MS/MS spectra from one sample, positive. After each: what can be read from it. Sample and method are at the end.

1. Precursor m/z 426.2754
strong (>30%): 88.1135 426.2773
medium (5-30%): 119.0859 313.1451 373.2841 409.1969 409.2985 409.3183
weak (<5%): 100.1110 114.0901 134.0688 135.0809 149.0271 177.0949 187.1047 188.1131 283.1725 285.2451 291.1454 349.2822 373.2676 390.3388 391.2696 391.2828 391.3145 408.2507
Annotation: Small ions: 135.0809 C9H11O+, 119.0859 C9H11+. No confident formula. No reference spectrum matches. Eluted at 1.1 min.

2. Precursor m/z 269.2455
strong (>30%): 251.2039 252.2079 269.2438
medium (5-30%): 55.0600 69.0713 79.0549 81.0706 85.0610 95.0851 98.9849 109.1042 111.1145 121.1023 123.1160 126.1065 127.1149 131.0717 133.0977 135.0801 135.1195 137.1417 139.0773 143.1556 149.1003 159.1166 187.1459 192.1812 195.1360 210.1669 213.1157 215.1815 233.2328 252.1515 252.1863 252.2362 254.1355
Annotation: Small ions: 95.0851 C7H11+. No confident formula. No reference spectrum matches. Eluted at 1.1 min.

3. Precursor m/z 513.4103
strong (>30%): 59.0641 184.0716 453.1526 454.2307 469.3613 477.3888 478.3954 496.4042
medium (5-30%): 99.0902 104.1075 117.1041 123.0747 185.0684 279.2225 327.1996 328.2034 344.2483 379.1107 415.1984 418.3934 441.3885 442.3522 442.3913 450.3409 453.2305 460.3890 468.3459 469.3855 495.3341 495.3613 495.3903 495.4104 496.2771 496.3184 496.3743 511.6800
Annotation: Neutral losses: 2 H2O to 477.3888. Small ions: 104.1075 C5H14NO+. Commonly read as 104.1075 (choline), though other structures fit. No confident formula. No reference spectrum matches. Eluted at 1.1 min.

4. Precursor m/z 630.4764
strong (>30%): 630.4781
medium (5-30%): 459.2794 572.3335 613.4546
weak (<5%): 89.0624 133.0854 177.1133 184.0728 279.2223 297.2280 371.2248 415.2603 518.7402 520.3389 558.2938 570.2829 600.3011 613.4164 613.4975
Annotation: Ion C31H68NO11+, likely [M+NH4]+ of C31H64O11; structure open. Class: Organooxygen compounds. Eluted at 1.2 min.
Structure candidates for C31H64O11 [M+NH4]+, most likely first: CCCCCCCCCCCOCCOCCOCCOCCOCCOCCOCCOCCOCCOCCO 48%; CCCCCC(CCCCC)OCCOCCOCCOCCOCCOCCOCCOCCOCCOCCO 3%; not listed 49%
Assigned peaks: 133.0854: C6H13O3+; 177.1133: C8H17O4+; 184.0728: C9H12O4+•; 459.2794: C20H43O11+; 613.4546: C31H65O11+ loss of NH3; 630.4781: C31H68NO11+ (precursor)

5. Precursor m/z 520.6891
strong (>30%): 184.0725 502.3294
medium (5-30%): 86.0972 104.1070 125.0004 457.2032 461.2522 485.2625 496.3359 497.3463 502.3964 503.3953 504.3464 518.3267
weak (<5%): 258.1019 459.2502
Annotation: Small ions: 104.1070 C5H14NO+, 86.0972 C5H12N+. Commonly read as 104.1070 (choline), though other structures fit. No confident formula. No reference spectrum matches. Eluted at 1.8 min.

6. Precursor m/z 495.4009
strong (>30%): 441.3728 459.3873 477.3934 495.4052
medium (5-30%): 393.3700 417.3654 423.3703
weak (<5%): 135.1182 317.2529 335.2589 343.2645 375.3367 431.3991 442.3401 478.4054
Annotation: Neutral losses: H2O to 477.3934, 3 H2O to 441.3728. No confident formula. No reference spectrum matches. Eluted at 1.8 min.

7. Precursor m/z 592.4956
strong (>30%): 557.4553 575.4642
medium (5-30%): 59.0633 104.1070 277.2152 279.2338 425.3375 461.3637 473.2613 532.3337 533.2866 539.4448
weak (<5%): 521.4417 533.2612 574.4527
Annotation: Ion C36H66NO5+, likely [M+NH4]+ of C36H62O5; structure open. Eluted at 2.0 min.
Assigned peaks: 277.2152: C18H29O2+; 279.2338: C18H31O2+; 461.3637: C29H49O4+; 539.4448: C36H59O3+ loss of 2 H2O + NH3; 557.4553: C36H61O4+ loss of H2O + NH3; 575.4642: C36H63O5+ loss of NH3

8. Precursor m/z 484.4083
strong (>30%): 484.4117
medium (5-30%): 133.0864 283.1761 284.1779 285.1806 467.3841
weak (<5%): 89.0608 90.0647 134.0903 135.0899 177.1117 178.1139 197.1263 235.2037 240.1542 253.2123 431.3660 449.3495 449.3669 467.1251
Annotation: Neutral losses: NH3 to 467.3841. Small ions: 133.0864 C6H13O3+, 89.0608 C4H9O2+. Commonly read as 133.0864 (polyethylene glycol unit), 89.0608 (polyethylene glycol unit), though other structures fit. No confident formula. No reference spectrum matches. Eluted at 2.1 min.

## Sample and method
Sample metadata: run type: pooled QC
Dataset: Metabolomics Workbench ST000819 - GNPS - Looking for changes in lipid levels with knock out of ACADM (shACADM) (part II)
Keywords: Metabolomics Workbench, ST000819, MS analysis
